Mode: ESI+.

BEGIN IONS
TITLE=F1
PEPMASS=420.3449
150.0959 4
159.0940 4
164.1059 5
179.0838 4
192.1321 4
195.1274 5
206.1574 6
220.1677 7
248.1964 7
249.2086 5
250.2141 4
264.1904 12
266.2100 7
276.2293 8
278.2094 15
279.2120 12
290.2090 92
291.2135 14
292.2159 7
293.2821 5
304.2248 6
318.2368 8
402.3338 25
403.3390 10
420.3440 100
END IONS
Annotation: Precursor loses H2O to 402.3338. Tentative formulas, best first: C21H46N3O5+ (score 0.47, explains 73%). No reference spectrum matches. Retention time: 504 s.

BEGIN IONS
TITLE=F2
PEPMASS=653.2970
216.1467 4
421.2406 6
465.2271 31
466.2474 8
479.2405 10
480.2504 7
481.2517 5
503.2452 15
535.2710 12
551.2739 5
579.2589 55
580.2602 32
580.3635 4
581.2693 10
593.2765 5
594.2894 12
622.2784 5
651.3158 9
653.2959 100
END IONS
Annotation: Ion C37H41N4O7+, likely [M+H]+ of C37H40N4O7; structure open. Retention time: 595 s.
Chance of each structure for C37H40N4O7 [M+H]+: C=Cc1c2[nH]c(c1C)C=C1N=C(C(=C(O)C(=O)OC)C3=NC(=CC4=NC(=C2)C(C)=C4CC)C(C)=C3C(=O)OC)C(CCC(=O)OC)C1C (12%); something else (88%)
Annotated peaks: 421.2406 C28H29N4+; 466.2474 C30H32N3O2+; 479.2405 C29H35O6+; 579.2589 C34H35N4O5+; 580.2602 C35H36N2O6+•; 593.2765 C35H37N4O5+; 653.2959 precursor

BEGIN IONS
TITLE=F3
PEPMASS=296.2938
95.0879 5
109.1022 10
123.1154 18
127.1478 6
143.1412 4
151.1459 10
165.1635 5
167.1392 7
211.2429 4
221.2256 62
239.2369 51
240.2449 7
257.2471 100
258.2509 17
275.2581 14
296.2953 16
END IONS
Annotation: Small ions: 127.1478 C9H19+, 109.1022 C8H13+. No formula scored well. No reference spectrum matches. Retention time: 501 s.

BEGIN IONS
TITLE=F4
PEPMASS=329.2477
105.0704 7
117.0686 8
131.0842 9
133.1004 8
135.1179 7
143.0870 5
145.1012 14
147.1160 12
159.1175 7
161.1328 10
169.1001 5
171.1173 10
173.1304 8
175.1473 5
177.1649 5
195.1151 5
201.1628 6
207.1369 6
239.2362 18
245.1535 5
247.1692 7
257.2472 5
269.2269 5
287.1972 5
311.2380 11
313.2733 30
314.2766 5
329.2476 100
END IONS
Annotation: Ion formula C22H33O2+; adduct and structure open. Retention time: 473 s.
Annotated peaks: 105.0704 C8H9+; 133.1004 C10H13+; 145.1012 C11H13+; 147.1160 C11H15+; 159.1175 C12H15+; 161.1328 C12H17+; 169.1001 C13H13+; 171.1173 C13H15+; 175.1473 C13H19+; 201.1628 C15H21+; 207.1369 C13H19O2+; 245.1535 C16H21O2+; 247.1692 C16H23O2+; 269.2269 C20H29+; 311.2380 C22H31O+; 329.2476 precursor

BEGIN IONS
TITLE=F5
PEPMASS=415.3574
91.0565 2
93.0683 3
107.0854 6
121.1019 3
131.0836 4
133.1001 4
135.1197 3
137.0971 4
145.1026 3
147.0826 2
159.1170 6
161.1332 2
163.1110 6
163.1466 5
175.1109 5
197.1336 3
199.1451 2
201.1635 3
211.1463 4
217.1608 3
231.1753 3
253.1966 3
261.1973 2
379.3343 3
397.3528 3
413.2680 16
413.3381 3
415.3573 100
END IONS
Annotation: Tentative composition C28H47O2+. Retention time: 594 s.

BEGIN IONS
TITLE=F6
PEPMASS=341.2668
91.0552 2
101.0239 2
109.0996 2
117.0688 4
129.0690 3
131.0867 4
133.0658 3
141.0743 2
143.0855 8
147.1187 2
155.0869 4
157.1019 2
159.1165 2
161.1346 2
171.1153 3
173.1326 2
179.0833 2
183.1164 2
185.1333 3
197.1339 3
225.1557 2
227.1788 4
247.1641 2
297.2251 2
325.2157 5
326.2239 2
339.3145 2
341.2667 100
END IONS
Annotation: Small ions: 101.0239 C4H5O3+, 91.0552 C7H7+. Often a marker: 91.0552 (benzyl or tropylium); isomers are possible. No formula scored well. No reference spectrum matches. Retention time: 390 s.

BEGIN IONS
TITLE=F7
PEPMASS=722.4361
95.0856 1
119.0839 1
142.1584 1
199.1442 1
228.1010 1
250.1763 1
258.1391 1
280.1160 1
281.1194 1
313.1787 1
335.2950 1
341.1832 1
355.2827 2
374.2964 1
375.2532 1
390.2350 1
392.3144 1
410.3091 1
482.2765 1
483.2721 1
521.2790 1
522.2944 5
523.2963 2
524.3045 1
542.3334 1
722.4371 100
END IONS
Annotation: Small ions: 142.1584 C9H20N+, 95.0856 C7H11+. No formula scored well. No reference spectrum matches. Retention time: 446 s.

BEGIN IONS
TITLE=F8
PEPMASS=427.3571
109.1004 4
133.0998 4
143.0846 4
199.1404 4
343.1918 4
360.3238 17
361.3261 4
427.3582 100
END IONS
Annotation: Tentative composition C29H47O2+. A better scan would help confirm this. Retention time: 605 s.

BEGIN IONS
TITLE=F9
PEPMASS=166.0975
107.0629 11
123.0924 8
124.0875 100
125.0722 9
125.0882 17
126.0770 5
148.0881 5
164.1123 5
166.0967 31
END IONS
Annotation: Ion C8H12N3O+, likely [M+H]+ of C8H11N3O; structure open. A better scan would help confirm this. Retention time: 670 s.
Chance of each structure for C8H11N3O [M+H]+: N-(4,6-dimethylpyrimidin-2-yl)acetamide, CC(=O)Nc1nc(C)cc(C)n1 (15%); something else (85%)
Annotated peaks: 123.0924 C7H11N2+; 124.0875 C6H10N3+; 166.0967 precursor

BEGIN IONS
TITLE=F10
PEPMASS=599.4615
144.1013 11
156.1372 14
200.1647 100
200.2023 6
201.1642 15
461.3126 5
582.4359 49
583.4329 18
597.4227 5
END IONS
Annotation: Precursor loses NH3 to 582.4359. Tentative formulas, best first: C33H63N2O7+ (score 0.69, explains 82%). Under C33H63N2O7+: main product ions: 583.4329 C32H59N2O7+, 582.4359 C33H60NO7+, 201.1642 C15H21+, 200.1647 C11H22NO2+, 156.1372 C9H18NO+, 144.1013 C7H14NO2+. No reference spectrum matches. Retention time: 563 s.

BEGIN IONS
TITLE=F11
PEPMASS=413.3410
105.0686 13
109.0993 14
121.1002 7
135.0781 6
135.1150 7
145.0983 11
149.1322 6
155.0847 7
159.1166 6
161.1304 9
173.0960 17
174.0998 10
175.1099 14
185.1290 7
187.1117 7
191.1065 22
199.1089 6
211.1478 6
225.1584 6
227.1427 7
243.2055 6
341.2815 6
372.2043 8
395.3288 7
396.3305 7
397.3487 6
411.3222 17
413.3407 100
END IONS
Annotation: Ion formula C28H45O2+; adduct and structure open. Retention time: 547 s.

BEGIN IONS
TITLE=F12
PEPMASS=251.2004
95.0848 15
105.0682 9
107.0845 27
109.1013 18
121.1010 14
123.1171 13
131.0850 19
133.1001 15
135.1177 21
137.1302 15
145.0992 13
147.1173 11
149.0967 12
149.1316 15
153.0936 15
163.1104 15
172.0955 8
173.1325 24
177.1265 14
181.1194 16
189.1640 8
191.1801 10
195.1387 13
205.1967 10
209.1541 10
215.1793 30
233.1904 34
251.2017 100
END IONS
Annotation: Tentatively the lipid FA 16:3 (C16H26O2, [M+H]+). Retention time: 382 s.
Annotated peaks: 95.0848 C7H11+; 107.0845 C8H11+; 109.1013 C8H13+; 121.1010 C9H13+; 123.1171 C9H15+; 131.0850 C10H11+; 133.1001 C10H13+; 135.1177 C10H15+; 147.1173 C11H15+; 149.0967 C10H13O+; 149.1316 C11H17+; 173.1325 C13H17+; 177.1265 C12H17O+; 189.1640 C14H21+; 191.1801 C14H23+; 195.1387 C12H19O2+; 209.1541 C13H21O2+; 215.1793 C16H23+; 233.1904 C16H25O+; 251.2017 precursor

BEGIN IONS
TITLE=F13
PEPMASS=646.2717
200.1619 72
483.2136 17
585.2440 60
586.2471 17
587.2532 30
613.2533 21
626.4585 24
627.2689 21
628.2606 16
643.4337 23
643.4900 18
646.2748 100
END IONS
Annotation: Precursor loses H2O to 628.2606. No formula scored well. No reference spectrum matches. Retention time: 555 s.

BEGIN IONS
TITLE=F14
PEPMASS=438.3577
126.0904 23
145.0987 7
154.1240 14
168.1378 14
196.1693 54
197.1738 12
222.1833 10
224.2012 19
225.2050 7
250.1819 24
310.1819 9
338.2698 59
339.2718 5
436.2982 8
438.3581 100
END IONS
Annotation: Tentative composition C26H48NO4+. Retention time: 388 s.
Annotated peaks: 126.0904 C7H12NO+; 168.1378 C10H18NO+; 196.1693 C12H22NO+; 224.2012 C14H26NO+; 338.2698 C20H36NO3+; 438.3581 precursor

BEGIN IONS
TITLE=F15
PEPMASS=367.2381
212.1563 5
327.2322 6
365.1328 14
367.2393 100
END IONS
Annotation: Tentative composition C23H31N2O2+. Retention time: 462 s.

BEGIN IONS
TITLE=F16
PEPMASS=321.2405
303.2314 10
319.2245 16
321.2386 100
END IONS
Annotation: Tentative composition C18H34NaO3+. A better scan would help confirm this. Retention time: 410 s.

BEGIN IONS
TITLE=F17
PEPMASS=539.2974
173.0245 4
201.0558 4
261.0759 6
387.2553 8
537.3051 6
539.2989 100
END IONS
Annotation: Tentative composition C30H44NaO7+. Retention time: 496 s.
Annotated peaks: 201.0558 C12H9O3+; 261.0759 C14H13O5+; 387.2553 C24H35O4+; 539.2989 precursor

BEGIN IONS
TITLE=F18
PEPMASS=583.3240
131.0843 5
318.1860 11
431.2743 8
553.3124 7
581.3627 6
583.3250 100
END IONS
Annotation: Tentative composition C32H48NaO8+. Retention time: 492 s.

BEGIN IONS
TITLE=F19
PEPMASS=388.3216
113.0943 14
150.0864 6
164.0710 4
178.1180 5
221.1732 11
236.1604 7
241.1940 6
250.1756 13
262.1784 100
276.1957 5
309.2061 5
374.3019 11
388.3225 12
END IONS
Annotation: Tentative composition C25H42NO2+. Retention time: 447 s.
Chance of each structure for C25H41NO2 [M+H]+: 3,5-didecanoylpyridine, CCCCCCCCCC(=O)c1cncc(C(=O)CCCCCCCCC)c1 (10%); something else (90%)
Annotated peaks: 241.1940 C18H25+; 262.1784 C16H24NO2+; 276.1957 C17H26NO2+; 388.3225 precursor

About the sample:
Sample origin: Cyanobacteria
Mass spectrometer: maXis
Study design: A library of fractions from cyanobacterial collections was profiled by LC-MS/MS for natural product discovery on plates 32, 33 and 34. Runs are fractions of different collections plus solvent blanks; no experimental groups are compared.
Project: Cyanobacteria Plate 32 33 34
Keywords: cyanobacterial extracts
